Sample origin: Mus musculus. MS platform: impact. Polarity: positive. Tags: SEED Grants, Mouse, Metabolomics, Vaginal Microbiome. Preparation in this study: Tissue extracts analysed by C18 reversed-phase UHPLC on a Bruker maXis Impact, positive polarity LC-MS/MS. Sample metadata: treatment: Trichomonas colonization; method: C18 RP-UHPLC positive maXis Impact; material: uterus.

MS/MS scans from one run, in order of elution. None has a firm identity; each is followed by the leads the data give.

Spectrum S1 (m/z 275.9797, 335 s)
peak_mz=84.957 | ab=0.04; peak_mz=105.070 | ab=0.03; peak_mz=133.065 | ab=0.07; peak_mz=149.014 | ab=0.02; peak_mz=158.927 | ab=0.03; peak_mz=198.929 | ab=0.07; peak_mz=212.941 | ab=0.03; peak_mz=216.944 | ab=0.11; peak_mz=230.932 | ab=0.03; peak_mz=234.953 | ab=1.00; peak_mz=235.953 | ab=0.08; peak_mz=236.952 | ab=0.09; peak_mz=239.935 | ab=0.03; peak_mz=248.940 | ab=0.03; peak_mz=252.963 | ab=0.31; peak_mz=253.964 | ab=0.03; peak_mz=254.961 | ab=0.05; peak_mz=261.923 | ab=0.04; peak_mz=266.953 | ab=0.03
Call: Likely inorganic or metal-containing ion.

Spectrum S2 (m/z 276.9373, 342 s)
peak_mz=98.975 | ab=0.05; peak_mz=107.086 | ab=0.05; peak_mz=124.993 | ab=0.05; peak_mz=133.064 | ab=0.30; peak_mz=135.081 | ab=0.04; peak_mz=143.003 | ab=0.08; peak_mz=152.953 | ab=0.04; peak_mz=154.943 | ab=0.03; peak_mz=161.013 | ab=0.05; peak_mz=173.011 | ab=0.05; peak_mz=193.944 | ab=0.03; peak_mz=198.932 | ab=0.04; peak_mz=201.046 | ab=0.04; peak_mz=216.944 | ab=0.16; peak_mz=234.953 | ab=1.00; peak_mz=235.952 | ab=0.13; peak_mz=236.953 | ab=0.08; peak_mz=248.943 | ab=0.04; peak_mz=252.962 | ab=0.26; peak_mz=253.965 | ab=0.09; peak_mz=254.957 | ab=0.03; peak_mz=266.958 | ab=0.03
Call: Likely inorganic or metal-containing ion.

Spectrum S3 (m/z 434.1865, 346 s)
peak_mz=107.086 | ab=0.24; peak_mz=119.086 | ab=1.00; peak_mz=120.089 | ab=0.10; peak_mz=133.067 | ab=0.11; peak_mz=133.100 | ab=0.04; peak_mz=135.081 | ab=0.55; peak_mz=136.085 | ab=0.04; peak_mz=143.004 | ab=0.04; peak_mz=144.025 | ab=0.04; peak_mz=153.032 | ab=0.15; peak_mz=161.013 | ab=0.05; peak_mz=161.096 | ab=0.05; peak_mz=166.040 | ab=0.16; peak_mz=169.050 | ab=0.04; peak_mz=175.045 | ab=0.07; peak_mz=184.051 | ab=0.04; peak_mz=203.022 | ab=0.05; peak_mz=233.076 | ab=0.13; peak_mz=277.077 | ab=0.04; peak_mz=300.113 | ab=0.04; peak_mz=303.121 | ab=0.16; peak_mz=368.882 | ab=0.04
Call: No confident match or formula.

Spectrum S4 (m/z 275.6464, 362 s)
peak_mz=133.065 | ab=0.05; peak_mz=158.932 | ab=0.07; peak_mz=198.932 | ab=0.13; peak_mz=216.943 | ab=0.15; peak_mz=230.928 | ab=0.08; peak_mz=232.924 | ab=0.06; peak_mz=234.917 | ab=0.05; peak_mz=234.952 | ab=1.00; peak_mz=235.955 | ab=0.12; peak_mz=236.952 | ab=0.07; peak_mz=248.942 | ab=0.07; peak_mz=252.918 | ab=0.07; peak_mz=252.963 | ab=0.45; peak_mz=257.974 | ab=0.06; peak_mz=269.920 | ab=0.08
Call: Likely inorganic or metal-containing ion.

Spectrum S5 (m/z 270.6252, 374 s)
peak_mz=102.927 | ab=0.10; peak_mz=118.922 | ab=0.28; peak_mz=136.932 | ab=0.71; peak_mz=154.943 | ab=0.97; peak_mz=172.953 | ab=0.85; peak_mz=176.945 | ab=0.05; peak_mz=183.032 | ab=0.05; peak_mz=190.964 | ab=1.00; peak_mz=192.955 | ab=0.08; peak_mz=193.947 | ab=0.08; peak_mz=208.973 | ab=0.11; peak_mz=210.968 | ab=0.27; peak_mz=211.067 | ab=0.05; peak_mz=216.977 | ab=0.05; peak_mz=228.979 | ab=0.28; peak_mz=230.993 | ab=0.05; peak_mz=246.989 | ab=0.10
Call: Likely inorganic or metal-containing ion.

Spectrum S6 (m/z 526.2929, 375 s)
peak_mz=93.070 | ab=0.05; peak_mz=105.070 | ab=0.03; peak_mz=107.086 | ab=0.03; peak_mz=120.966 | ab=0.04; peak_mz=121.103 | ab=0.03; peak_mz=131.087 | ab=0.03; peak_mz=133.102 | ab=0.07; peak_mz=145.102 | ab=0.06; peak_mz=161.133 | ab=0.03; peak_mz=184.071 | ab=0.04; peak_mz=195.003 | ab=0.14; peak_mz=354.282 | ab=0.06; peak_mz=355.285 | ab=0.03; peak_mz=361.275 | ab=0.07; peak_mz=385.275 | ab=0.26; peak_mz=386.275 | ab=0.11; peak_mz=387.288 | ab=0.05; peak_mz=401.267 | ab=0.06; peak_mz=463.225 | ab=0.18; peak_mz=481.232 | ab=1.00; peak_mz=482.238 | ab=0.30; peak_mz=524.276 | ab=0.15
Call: The ion is C27H45NO7P+. Class: Glycerophospholipids. A better scan would help confirm this.
Assigned peaks: 481.232 C25H38O7P+ (C2H7N lost) | 463.225 C25H36O6P+ (C2H9NO lost) | 387.288 C25H39O3+ | 385.275 C25H37O3+ | 361.275 C23H37O3+ | 145.102 C11H13+ | 133.102 C10H13+ | 93.070 C7H9+

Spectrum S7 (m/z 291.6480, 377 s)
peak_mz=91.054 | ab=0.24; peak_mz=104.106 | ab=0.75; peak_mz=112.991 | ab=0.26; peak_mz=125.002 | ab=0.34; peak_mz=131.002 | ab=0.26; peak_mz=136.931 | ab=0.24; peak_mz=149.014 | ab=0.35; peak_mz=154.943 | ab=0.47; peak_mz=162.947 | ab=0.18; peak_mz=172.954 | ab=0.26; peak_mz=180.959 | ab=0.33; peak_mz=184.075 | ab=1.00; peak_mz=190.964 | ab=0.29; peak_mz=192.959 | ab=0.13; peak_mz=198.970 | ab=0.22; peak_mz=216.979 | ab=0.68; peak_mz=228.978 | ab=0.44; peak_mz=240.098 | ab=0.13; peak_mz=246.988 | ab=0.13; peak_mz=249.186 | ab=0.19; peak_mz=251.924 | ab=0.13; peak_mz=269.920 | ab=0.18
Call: Unknown.

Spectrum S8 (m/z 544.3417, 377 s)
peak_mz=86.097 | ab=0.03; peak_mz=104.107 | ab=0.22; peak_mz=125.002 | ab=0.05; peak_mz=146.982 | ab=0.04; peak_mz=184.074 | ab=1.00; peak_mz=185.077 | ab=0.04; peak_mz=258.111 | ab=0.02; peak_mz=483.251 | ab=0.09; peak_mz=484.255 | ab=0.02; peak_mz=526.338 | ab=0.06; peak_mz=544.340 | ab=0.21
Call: Likely the lipid LPC 20:4 (C28H50NO7P, [M+H]+).
Assigned peaks: 544.340 precursor | 184.074 C5H15NO4P+ | 104.107 C5H14NO+
